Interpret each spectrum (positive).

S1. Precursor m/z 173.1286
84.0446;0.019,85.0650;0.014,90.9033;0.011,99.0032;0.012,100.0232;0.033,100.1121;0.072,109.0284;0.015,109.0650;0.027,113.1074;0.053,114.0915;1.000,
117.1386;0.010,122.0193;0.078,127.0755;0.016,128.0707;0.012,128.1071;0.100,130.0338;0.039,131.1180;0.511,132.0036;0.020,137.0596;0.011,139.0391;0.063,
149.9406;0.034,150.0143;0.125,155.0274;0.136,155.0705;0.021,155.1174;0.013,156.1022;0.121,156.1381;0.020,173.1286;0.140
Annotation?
Likely N-(4-acetamidobutyl)acetamide, CC(=O)NCCCCNC(C)=O (C8H16N2O2, [M+H]+). Class: Carboxylic acids and derivatives. Retention 1.3 min.
Possible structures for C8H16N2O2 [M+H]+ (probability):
- N-(4-acetamidobutyl)acetamide, CC(=O)NCCCCNC(C)=O, p=72%
- something else, p=28%
Annotated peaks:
- 100.1121: C6H14N+ (C2H3NO2 lost)
- 113.1074: C6H13N2+ (C2H4O2 lost)
- 114.0915: C6H12NO+ (C2H5NO lost)
- 128.1071: C7H14NO+ (CH3NO lost)
- 131.1180: C6H15N2O+ (C2H2O lost)
- 156.1022: C8H14NO2+ (NH3 lost)
- 173.1286: C8H17N2O2+ (precursor)

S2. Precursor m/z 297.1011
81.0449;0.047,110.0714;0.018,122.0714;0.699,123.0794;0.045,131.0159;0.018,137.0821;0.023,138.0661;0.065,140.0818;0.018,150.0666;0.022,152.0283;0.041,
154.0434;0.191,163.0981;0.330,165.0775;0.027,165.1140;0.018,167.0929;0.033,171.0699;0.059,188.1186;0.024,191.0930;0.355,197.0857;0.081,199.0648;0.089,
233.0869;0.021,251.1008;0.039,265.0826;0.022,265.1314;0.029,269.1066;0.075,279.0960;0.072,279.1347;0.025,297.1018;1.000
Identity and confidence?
Likely formula C12H16N4O3S ([M+H]+, ion C12H17N4O3S+). Retention 1.4 min.
Annotated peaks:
- 81.0449: C4H5N2+
- 122.0714: C6H8N3+
- 138.0661: C6H8N3O+
- 152.0283: C6H6N3S+
- 154.0434: C6H8N3S+
- 163.0981: C8H11N4+
- 167.0929: C7H11N4O+
- 171.0699: C6H11N4S+
- 191.0930: C9H11N4O+
- 197.0857: C8H13N4S+
- 199.0648: C7H11N4OS+ (C5H6O2 lost)
- 269.1066: C11H17N4O2S+ (CO lost)
- 297.1018: C12H17N4O3S+ (precursor)

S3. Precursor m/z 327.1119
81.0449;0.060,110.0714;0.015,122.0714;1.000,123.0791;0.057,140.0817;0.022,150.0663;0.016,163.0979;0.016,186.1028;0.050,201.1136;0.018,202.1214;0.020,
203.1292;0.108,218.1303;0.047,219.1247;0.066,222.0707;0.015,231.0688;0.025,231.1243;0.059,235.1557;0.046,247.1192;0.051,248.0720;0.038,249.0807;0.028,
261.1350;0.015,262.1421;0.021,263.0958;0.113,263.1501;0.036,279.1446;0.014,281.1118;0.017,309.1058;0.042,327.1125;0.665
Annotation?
Losses from the precursor: CH2O2 + H2O to 263.0958. Low-mass fragments fit 122.0714 C6H8N3+, 81.0449 C4H5N2+. Formula: undetermined. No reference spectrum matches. Retention 1.5 min.

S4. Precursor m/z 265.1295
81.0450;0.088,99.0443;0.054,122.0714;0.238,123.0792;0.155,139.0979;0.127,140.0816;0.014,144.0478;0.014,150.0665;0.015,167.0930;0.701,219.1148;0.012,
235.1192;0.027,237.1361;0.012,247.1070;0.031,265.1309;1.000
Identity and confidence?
Likely formula C12H16N4O3 ([M+H]+, ion C12H17N4O3+). Retention 1.4 min.
Annotated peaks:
- 81.0450: C4H5N2+
- 99.0443: C5H7O2+
- 122.0714: C6H8N3+
- 123.0792: C6H9N3+•
- 139.0979: C6H11N4+
- 167.0930: C7H11N4O+ (C5H6O2 lost)
- 265.1309: C12H17N4O3+ (precursor)

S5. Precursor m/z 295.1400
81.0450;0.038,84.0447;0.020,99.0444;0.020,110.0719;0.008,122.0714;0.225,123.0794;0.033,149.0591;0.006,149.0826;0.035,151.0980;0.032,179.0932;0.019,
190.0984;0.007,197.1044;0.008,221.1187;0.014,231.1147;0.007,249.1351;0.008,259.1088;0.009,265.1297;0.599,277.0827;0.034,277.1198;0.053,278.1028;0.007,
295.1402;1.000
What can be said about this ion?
Best ion formula, uncertain: C13H19N4O4+. Retention 1.2 min.
Annotated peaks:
- 81.0450: C4H5N2+
- 122.0714: C6H8N3+
- 149.0826: C7H9N4+
- 151.0980: C7H11N4+
- 265.1297: C12H17N4O3+ (CH2O lost)
- 295.1402: C13H19N4O4+ (precursor)

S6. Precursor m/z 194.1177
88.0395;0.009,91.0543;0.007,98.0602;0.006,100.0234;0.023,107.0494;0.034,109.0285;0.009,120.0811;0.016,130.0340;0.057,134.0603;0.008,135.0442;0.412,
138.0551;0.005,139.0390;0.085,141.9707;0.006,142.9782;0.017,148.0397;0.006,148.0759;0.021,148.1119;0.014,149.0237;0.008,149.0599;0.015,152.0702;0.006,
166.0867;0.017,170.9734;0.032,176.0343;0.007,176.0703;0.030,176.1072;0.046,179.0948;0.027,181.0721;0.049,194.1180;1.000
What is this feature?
Likely formula C11H15NO2 ([M+H]+, ion C11H16NO2+). Retention 1.3 min.
Possible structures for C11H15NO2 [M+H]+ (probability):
- 2-phenyl-2-(propylamino)acetic acid, CCCNC(C(=O)O)c1ccccc1, p=13%
- 2-phenyl-2-(trimethylazaniumyl)acetate, C[N+](C)(C)C(C(=O)[O-])c1ccccc1, p=7%
- something else, p=80%
Annotated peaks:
- 107.0494: C7H7O+ (C4H9NO lost)
- 135.0442: C8H7O2+ (C3H9N lost)
- 148.0759: C9H10NO+ (C2H6O lost)
- 166.0867: C9H12NO2+ (C2H4 lost)
- 176.1072: C11H14NO+ (H2O lost)
- 194.1180: C11H16NO2+ (precursor)

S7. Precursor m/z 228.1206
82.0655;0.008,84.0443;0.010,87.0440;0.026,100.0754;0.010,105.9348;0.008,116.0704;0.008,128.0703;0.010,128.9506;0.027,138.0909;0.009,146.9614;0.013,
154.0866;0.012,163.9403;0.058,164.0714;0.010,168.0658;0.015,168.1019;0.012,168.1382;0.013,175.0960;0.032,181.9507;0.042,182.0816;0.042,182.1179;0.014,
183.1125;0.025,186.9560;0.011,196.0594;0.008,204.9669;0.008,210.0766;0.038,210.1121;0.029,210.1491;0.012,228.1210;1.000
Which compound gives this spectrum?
Best ion formula, uncertain: C9H19NNaO4+. Retention 1.6 min.

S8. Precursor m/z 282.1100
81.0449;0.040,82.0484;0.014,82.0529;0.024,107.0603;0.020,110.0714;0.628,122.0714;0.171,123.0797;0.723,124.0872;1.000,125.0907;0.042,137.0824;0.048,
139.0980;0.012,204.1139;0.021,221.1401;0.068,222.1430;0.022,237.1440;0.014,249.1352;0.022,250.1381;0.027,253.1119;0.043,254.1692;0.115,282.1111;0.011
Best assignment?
Low-mass fragments fit 124.0872 C6H10N3+, 122.0714 C6H8N3+, 110.0714 C5H8N3+. Possible markers: 110.0714 (histidine immonium). Ranked ion formulas (unconfirmed): C13H20N3S2+ 0.17. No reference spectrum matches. Retention 1.5 min.

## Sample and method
Organism or sample type: Pseudo-nitzschia delicatissima
MS platform: Q-Exactive
Preparation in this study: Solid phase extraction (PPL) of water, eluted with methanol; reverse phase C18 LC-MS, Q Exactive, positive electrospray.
Extract: filtered (DOM)
Material: culture dissolved organic matter
Project: Pseudonitzschia Metabolomes
MassIVE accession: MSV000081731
